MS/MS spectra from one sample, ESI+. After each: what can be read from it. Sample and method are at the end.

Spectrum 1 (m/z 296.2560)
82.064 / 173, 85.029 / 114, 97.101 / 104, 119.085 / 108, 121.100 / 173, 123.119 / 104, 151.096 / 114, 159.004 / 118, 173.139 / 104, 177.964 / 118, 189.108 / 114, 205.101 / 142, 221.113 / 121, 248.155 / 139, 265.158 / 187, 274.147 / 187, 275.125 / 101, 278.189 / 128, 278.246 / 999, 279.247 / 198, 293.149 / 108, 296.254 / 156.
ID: Best ion formula, uncertain: C18H34NO2+. RT 6.3 min.

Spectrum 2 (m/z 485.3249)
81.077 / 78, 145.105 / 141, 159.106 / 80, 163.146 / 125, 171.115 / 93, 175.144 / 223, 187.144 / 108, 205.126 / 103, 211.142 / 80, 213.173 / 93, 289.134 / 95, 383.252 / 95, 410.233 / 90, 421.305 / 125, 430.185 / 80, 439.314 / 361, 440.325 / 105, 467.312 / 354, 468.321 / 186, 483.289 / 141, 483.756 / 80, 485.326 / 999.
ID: Mass differences fit H2O to 467.312, CH2O2 + H2O to 421.305. The ion is C30H45O5+. RT 6.6 min.

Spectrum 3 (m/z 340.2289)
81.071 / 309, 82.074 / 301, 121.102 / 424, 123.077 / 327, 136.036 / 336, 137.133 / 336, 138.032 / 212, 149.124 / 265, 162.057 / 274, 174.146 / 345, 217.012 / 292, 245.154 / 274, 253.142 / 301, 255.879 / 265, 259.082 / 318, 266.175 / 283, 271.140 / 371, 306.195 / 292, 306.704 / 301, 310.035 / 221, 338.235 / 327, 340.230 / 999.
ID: Best ion formula, uncertain: C19H34NO2S+. A better scan would help confirm this. RT 6.6 min.

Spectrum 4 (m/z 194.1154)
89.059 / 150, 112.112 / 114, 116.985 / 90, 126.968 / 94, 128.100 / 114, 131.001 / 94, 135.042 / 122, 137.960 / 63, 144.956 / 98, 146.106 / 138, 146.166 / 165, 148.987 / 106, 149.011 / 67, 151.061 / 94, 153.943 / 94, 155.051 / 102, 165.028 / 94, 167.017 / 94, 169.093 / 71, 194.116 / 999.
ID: Mass differences fit C3H9N to 135.042. Best ion formula, uncertain: C11H16NO2+. A better scan would help confirm this. RT 6.2 min.

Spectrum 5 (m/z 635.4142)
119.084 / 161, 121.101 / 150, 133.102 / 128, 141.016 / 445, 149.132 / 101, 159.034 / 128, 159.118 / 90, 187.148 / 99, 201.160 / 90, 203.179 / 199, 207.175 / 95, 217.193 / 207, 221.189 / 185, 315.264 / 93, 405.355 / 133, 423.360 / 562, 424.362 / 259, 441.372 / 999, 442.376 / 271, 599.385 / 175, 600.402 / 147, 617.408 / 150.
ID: C36H59O9+; most likely C36H58O9 as [M+H]+. No structure assigned. RT 6.4 min.

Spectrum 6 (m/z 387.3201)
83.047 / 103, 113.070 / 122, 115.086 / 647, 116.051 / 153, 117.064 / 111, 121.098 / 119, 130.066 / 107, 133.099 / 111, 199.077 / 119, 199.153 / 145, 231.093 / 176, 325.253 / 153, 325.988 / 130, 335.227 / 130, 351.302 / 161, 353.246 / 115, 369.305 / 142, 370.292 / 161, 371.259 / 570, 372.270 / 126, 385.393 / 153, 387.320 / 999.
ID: Mass differences fit NH3 to 370.292. The ion is C21H43N2O4+. A better scan would help confirm this. RT 6.3 min.

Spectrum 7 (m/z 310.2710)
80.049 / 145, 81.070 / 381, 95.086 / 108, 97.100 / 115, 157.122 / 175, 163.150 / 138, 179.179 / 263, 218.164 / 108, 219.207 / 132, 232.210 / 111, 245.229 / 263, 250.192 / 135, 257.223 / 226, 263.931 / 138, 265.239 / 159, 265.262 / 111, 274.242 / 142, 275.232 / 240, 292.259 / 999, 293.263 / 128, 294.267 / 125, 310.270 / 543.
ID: Mass differences fit H2O to 292.259, H2O + NH3 to 275.232, C3H9NO2 to 219.207. The ion is C19H36NO2+. A better scan would help confirm this. RT 6.5 min.

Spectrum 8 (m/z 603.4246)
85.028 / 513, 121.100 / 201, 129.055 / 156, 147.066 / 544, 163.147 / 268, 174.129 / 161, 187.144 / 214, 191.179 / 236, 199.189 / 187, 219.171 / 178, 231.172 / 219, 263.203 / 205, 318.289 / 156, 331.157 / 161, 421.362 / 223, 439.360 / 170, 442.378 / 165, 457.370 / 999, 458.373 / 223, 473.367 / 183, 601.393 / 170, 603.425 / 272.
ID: Best ion formula, uncertain: C36H59O7+. A better scan would help confirm this. RT 6.0 min.

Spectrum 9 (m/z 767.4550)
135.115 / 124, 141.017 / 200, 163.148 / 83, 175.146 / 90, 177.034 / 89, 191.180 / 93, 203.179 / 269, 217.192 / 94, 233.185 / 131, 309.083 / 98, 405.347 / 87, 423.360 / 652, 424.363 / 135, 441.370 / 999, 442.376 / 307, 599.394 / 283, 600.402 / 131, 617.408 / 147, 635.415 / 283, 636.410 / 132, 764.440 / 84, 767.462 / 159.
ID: Main product ions: 635.415 C36H59O9+, 441.370 C30H49O2+, 423.360 C30H47O+, 203.179 C15H23+. Tentatively Soyasaponin IV, CC1(C)CC(O)C2(C)CCC3(C)C(=CCC4C5(C)CCC(OC6OC(C(=O)O)C(O)C(O)C6OC6OCC(O)C(O)C6O)C(C)(CO)C5CCC43C)C2C1 or a related isomer (C41H66O13, [M+H]+). RT 6.0 min.
Ranked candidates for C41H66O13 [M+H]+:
  Soyasaponin IV, CC1(C)CC(O)C2(C)CCC3(C)C(=CCC4C5(C)CCC(OC6OC(C(=O)O)C(O)C(O)C6OC6OCC(O)C(O)C6O)C(C)(CO)C5CCC43C)C2C1 0.16
  none of these 0.84

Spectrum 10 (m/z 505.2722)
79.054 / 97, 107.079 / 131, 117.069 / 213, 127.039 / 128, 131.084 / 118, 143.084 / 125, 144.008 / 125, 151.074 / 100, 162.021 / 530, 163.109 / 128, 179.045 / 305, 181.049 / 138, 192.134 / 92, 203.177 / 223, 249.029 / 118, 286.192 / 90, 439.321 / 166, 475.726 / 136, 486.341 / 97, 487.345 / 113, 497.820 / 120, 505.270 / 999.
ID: Low-mass fragments fit 117.069 C9H9+, 107.079 C3H11N2O2+, 79.054 C6H7+. RT 6.6 min.

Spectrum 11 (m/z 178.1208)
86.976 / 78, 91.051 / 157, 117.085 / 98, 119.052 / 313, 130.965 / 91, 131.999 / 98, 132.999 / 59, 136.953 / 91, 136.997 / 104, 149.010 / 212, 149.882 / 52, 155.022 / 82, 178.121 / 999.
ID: The ion is C11H16NO+. A better scan would help confirm this. RT 6.0 min.

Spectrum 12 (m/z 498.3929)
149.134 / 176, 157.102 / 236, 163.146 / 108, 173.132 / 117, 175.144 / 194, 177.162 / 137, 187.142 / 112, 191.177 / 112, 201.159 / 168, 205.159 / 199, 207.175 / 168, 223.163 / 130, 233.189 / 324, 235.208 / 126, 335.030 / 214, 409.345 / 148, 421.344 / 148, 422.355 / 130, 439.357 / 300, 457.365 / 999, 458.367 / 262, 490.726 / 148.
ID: Best ion formula, uncertain: C32H52NO3+. RT 6.5 min.

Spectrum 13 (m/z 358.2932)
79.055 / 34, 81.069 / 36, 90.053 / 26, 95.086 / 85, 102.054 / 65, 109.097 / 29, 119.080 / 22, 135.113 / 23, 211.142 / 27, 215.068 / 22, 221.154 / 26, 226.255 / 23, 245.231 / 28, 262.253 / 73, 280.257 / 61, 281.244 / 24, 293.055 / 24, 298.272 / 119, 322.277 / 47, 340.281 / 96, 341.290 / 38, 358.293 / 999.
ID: Mass differences fit H2O to 340.281, C2H4O2 to 298.272. Assigned ions: 340.281 C20H38NO3+, 298.272 C18H36NO2+, 102.054 C4H8NO2+, 95.086 C7H11+. Best ion formula, uncertain: C20H40NO4+. RT 6.7 min.

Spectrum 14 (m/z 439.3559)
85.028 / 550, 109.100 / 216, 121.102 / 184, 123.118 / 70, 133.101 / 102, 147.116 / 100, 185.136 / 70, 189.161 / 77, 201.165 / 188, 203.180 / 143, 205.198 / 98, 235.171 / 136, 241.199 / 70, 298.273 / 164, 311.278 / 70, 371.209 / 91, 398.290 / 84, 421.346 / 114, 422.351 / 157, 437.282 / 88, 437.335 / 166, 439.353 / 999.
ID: Mass differences fit H2O to 421.346. The ion is C30H47O2+. RT 6.1 min.

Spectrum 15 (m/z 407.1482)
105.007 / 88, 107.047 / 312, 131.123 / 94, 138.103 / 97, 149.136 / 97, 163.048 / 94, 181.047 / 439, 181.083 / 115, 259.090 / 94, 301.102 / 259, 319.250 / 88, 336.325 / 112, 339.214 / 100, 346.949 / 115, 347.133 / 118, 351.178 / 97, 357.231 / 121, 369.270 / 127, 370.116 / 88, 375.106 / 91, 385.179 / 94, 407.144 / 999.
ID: Best ion formula, uncertain: C24H23O6+. RT 6.1 min.

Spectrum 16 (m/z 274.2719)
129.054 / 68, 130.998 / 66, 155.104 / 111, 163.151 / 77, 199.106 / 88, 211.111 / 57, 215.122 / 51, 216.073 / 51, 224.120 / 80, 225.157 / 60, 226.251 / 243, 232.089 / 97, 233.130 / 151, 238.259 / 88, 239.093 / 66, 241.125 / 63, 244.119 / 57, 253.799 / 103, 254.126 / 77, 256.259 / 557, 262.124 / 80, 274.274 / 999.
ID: Mass differences fit H2O to 256.259. The ion is C16H36NO2+. A better scan would help confirm this. RT 6.2 min.

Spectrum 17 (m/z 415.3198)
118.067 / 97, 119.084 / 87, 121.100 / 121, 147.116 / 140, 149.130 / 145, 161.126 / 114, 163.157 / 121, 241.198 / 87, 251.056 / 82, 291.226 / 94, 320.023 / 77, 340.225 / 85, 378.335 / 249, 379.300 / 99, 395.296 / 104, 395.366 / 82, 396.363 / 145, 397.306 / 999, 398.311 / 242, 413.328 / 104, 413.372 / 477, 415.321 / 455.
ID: Mass differences fit H2O to 397.306. The ion is C27H43O3+. RT 6.4 min.

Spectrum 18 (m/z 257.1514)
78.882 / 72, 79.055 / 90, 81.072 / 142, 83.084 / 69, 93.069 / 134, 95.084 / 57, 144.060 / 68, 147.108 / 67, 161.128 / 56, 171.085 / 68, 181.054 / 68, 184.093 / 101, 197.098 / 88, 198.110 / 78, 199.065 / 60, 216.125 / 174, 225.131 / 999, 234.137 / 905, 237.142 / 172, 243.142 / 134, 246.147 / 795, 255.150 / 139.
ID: Low-mass fragments fit 83.084 C6H11+, 79.055 C6H7+. RT 6.7 min.

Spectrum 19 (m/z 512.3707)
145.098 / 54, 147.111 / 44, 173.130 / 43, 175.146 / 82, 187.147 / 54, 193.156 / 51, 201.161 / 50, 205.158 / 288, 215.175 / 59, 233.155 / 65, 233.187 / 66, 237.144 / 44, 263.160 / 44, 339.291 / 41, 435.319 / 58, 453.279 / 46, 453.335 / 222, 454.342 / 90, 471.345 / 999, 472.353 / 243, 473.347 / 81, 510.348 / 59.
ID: Best ion formula, uncertain: C32H50NO4+. This ion alone may not settle the call. RT 6.3 min.

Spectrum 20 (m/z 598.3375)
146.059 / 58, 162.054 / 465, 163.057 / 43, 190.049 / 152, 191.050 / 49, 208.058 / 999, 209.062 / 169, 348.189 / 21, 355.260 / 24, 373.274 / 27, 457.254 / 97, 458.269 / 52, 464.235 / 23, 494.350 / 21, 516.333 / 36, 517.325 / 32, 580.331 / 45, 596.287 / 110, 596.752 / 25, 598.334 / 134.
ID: Candidate ion formulas, none certain: C31H52NO8S+ (score 0.23, explains 84%). RT 6.0 min.

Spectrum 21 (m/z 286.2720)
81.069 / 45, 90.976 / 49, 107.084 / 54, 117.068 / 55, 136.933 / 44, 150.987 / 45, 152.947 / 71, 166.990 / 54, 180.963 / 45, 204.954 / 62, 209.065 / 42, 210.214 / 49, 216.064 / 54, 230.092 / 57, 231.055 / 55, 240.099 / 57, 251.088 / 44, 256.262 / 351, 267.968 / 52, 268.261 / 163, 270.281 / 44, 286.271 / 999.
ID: Mass differences fit H2O to 268.261, CH2O to 256.262. Peaks explained: 268.261 C17H34NO+, 256.262 C16H34NO+, 107.084 C8H11+, 81.069 C6H9+. Best ion formula, uncertain: C17H36NO2+. RT 6.8 min.

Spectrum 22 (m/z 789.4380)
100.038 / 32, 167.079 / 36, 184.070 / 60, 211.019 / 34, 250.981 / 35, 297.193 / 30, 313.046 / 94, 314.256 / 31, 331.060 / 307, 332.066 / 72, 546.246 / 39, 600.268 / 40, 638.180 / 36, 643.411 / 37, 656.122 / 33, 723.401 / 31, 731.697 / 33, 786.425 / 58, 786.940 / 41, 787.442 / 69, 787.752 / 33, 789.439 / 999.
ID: Best ion formula, uncertain: C41H66NaO13+. RT 6.0 min.

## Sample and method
Sample origin: Mus musculus
Mass spectrometer: maXis
Study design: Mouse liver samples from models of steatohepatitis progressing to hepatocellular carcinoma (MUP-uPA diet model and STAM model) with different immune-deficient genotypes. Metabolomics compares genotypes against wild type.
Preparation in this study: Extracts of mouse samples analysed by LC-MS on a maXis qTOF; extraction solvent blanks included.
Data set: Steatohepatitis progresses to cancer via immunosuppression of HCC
